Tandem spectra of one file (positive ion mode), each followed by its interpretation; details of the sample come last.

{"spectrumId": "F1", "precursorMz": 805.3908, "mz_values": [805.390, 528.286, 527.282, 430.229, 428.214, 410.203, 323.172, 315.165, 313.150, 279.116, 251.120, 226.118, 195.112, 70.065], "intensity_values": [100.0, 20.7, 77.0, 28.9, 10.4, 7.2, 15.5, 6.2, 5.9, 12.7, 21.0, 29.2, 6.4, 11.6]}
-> Ion C37H57N8O10S+, likely [M+H]+ of C37H56N8O10S; structure open. RT = 4.7 min.
Structure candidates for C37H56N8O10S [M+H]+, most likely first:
CSCCC(N)C(=O)NC(Cc1ccccc1)C(=O)N1CCCC1C(=O)N1CCCC1C(=O)NC(CCC(N)=O)C(=O)NC(CO)C(=O)NC(C(=O)O)C(C)C (in silico) (0.19)
not listed (0.81)
Annotated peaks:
m/z 805.390 C37H57N8O10S+ precursor
m/z 226.118 C10H16N3O3+
m/z 70.065 C4H8N+

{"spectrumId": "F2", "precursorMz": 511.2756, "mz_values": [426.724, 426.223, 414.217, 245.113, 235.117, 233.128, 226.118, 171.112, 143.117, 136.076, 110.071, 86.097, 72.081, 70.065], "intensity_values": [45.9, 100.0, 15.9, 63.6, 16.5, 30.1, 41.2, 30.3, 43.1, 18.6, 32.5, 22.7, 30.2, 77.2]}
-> Fragments with one fitting formula: 86.097 C5H12N+, 72.081 C4H10N+, 70.065 C4H8N+. Often a marker: 86.097 (leucine or isoleucine immonium), 70.065 (proline immonium); isomers are possible. No formula scored well. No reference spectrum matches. RT = 4.8 min

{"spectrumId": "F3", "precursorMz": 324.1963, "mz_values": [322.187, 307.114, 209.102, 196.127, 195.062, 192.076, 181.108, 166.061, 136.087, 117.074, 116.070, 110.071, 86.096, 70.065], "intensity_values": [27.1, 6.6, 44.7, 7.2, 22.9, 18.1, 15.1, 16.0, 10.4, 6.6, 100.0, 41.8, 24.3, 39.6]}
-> Fragments with one fitting formula: 116.070 C5H10NO2+, 86.096 C5H12N+, 70.065 C4H8N+. Often a marker: 86.096 (leucine or isoleucine immonium), 70.065 (proline immonium); isomers are possible. No formula scored well. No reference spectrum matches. RT = 4.7 min

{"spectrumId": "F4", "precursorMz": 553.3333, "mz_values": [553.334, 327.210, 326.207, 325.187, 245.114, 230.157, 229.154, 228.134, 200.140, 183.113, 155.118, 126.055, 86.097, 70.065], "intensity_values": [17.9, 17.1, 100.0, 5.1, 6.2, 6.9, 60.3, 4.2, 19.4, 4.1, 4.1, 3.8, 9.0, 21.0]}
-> Tentatively CCC(C)C(NC(=O)C(N)CC(N)=O)C(=O)N1CCCC1C(=O)N1CCCC1C(=O)NC(CC(C)C)C(=O)O or a related isomer (C26H44N6O7, [M+H]+). RT = 4.7 min.
Structure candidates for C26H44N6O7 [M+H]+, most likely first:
CCC(C)C(NC(=O)C(N)CC(N)=O)C(=O)N1CCCC1C(=O)N1CCCC1C(=O)NC(CC(C)C)C(=O)O (0.30)
CCC(C)C(NC(=O)C1CCCN1C(=O)C1CCCN1C(=O)C(NC(=O)C(N)CC(N)=O)C(C)CC)C(=O)O (in silico) (0.10)
not listed (0.60)
Annotated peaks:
m/z 553.334 C26H45N6O7+ precursor
m/z 325.187 C15H25N4O4+
m/z 228.134 C10H18N3O3+
m/z 200.140 C9H18N3O2+
m/z 183.113 C9H15N2O2+
m/z 155.118 C8H15N2O+
m/z 86.097 C5H12N+
m/z 70.065 C4H8N+

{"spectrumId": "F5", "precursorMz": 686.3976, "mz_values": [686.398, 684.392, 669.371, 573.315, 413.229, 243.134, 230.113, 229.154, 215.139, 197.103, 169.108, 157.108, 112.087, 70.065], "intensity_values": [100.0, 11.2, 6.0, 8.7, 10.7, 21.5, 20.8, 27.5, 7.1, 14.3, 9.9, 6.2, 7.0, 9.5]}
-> Ion C33H52N9O7+, likely [M+H]+ of C33H51N9O7; structure open. RT = 4.8 min.
Structure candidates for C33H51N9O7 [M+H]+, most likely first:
CCC(C)C(NC(=O)C1CCCN1C(=O)C(Cc1ccccc1)NC(=O)C1CCCN1C(=O)CNC(=O)C(N)CCCNC(=N)N)C(=O)O (0.47)
not listed (0.53)
Annotated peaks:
m/z 669.371 C33H49N8O7+ loss of NH3
m/z 215.139 C10H19N2O3+
m/z 169.108 C7H13N4O+
m/z 157.108 C6H13N4O+
m/z 112.087 C5H10N3+
m/z 70.065 C4H8N+

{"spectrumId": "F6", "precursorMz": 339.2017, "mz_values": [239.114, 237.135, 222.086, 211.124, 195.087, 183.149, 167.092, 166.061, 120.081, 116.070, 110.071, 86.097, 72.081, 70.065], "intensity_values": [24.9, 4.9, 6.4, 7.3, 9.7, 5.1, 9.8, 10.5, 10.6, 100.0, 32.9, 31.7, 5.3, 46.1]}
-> Fragments with one fitting formula: 116.070 C5H10NO2+, 86.097 C5H12N+, 72.081 C4H10N+, 70.065 C4H8N+. Often a marker: 86.097 (leucine or isoleucine immonium), 70.065 (proline immonium); isomers are possible. Formula candidates: C16H27N4O4+ (97% of fragment height). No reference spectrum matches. RT = 4.7 min

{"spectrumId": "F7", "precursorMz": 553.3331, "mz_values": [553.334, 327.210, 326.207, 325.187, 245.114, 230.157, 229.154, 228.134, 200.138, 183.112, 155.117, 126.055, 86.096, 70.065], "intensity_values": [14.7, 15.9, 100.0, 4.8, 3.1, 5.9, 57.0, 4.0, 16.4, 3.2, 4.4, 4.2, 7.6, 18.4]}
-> Tentatively CCC(C)C(NC(=O)C(N)CC(N)=O)C(=O)N1CCCC1C(=O)N1CCCC1C(=O)NC(CC(C)C)C(=O)O or a related isomer (C26H44N6O7, [M+H]+). RT = 4.7 min.
Structure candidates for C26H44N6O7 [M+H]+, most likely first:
CCC(C)C(NC(=O)C(N)CC(N)=O)C(=O)N1CCCC1C(=O)N1CCCC1C(=O)NC(CC(C)C)C(=O)O (0.30)
CCC(C)C(NC(=O)C1CCCN1C(=O)C1CCCN1C(=O)C(NC(=O)C(N)CC(N)=O)C(C)CC)C(=O)O (in silico) (0.10)
not listed (0.60)
Annotated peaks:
m/z 553.334 C26H45N6O7+ precursor
m/z 326.207 C16H28N3O4+
m/z 325.187 C15H25N4O4+
m/z 200.138 C9H18N3O2+
m/z 155.117 C8H15N2O+
m/z 126.055 C6H8NO2+
m/z 86.096 C5H12N+
m/z 70.065 C4H8N+

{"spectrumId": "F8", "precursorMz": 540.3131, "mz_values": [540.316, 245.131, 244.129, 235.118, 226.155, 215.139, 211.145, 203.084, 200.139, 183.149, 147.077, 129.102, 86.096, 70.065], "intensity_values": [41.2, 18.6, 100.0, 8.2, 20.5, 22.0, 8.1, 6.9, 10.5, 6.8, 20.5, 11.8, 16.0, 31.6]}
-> Best ion formula, uncertain: C29H42N5O5+. This ion alone may not settle the call. RT = 4.7 min.
Annotated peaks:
m/z 540.316 C29H42N5O5+ precursor
m/z 244.129 C10H18N3O4+
m/z 235.118 C11H15N4O2+
m/z 226.155 C11H20N3O2+
m/z 215.139 C10H19N2O3+
m/z 211.145 C11H19N2O2+
m/z 203.084 C16H11+
m/z 200.139 C9H18N3O2+
m/z 147.077 C5H11N2O3+
m/z 129.102 C6H13N2O+
m/z 86.096 C5H12N+
m/z 70.065 C4H8N+

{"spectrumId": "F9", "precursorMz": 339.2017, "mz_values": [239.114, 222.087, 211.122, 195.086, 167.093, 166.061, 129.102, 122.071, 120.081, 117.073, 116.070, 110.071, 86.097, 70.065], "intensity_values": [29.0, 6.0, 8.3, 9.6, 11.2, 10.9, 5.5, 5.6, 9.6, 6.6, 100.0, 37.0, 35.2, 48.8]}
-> Fragments with one fitting formula: 116.070 C5H10NO2+, 86.097 C5H12N+, 70.065 C4H8N+. Often a marker: 86.097 (leucine or isoleucine immonium), 70.065 (proline immonium); isomers are possible. Formula candidates: C16H27N4O4+ (93% of fragment height). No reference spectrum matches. RT = 4.7 min

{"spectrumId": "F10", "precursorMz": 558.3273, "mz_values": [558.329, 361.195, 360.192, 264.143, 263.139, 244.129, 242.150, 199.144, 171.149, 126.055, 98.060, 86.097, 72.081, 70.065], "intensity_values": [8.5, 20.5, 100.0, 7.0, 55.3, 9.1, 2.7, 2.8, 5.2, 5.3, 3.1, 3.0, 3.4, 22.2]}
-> Likely CC(C)C(N)C(=O)NC(C(=O)N1CCCC1C(=O)N1CCCC1C(=O)NC(Cc1ccccc1)C(=O)O)C(C)C or a close isomer (C29H43N5O6, [M+H]+). RT = 4.7 min.
Structure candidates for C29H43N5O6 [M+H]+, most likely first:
CC(C)C(N)C(=O)NC(C(=O)N1CCCC1C(=O)N1CCCC1C(=O)NC(Cc1ccccc1)C(=O)O)C(C)C (0.79)
not listed (0.21)
Annotated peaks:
m/z 558.329 C29H44N5O6+ precursor
m/z 360.192 C19H26N3O4+
m/z 263.139 C14H19N2O3+
m/z 244.129 C10H18N3O4+
m/z 171.149 C9H19N2O+
m/z 126.055 C6H8NO2+
m/z 70.065 C4H8N+

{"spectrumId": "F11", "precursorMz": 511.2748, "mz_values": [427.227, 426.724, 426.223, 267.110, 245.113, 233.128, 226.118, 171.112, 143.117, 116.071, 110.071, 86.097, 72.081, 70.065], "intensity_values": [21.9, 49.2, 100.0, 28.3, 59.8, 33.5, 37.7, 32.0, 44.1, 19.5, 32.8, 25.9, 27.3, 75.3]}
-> Fragments with one fitting formula: 116.071 C5H10NO2+, 86.097 C5H12N+, 72.081 C4H10N+, 70.065 C4H8N+. Often a marker: 86.097 (leucine or isoleucine immonium), 70.065 (proline immonium); isomers are possible. No formula scored well. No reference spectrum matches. RT = 4.7 min

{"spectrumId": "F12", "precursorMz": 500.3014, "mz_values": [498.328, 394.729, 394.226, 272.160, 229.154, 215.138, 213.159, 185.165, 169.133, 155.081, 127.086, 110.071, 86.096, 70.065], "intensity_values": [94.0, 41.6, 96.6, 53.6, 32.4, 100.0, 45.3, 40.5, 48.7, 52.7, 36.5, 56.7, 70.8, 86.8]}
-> Fragments with one fitting formula: 86.096 C5H12N+, 70.065 C4H8N+. Often a marker: 86.096 (leucine or isoleucine immonium), 70.065 (proline immonium); isomers are possible. No formula scored well. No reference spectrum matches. RT = 4.8 min

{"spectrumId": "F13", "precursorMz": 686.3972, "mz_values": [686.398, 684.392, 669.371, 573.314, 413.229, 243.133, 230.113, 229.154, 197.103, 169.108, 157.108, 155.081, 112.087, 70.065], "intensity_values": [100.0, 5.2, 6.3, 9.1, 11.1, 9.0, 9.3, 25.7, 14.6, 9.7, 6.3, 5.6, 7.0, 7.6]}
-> Tentatively CCC(C)C(NC(=O)C1CCCN1C(=O)C(Cc1ccccc1)NC(=O)C1CCCN1C(=O)CNC(=O)C(N)CCCNC(=N)N)C(=O)O or a related isomer (C33H51N9O7, [M+H]+). Class: Polypeptides. RT = 4.8 min.
Structure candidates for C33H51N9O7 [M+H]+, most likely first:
CCC(C)C(NC(=O)C1CCCN1C(=O)C(Cc1ccccc1)NC(=O)C1CCCN1C(=O)CNC(=O)C(N)CCCNC(=N)N)C(=O)O (0.68)
not listed (0.32)
Annotated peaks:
m/z 669.371 C33H49N8O7+ loss of NH3
m/z 169.108 C7H13N4O+
m/z 157.108 C6H13N4O+
m/z 155.081 C7H11N2O2+
m/z 112.087 C5H10N3+
m/z 70.065 C4H8N+

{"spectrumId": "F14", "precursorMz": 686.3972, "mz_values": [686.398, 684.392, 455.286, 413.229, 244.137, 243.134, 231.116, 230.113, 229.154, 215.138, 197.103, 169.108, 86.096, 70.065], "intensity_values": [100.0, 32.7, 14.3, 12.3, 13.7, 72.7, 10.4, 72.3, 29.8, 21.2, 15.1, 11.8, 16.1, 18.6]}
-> Ion C33H52N9O7+, likely [M+H]+ of C33H51N9O7; structure open. RT = 4.7 min.
Structure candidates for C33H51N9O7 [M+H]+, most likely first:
CCC(C)C(NC(=O)C1CCCN1C(=O)C(Cc1ccccc1)NC(=O)C1CCCN1C(=O)CNC(=O)C(N)CCCNC(=N)N)C(=O)O (0.47)
not listed (0.53)
Annotated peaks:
m/z 169.108 C7H13N4O+
m/z 86.096 C5H12N+
m/z 70.065 C4H8N+

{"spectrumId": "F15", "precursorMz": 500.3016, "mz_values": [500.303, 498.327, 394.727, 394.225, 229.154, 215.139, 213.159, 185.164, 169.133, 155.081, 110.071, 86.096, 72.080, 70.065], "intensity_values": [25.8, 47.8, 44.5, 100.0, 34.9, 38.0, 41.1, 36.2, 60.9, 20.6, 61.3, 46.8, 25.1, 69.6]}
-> Best ion formula, uncertain: C23H42N5O7+. This spectrum alone may not be enough to confirm it. RT = 4.8 min.
Annotated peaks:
m/z 500.303 C23H42N5O7+ precursor
m/z 215.139 C10H19N2O3+
m/z 213.159 C11H21N2O2+
m/z 185.164 C10H21N2O+
m/z 169.133 C9H17N2O+
m/z 155.081 C7H11N2O2+
m/z 110.071 C5H8N3+
m/z 86.096 C5H12N+
m/z 72.080 C4H10N+
m/z 70.065 C4H8N+

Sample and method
Organism: Burkholderia cenocepacia
Acquired on: impact II
Medium: LB
Extract: C18 solid-phase extraction
Strain: J2315
Dose: 30 uM
Time: 24 h
Project: Burkholderia trimethoprim SCFM2vsLB
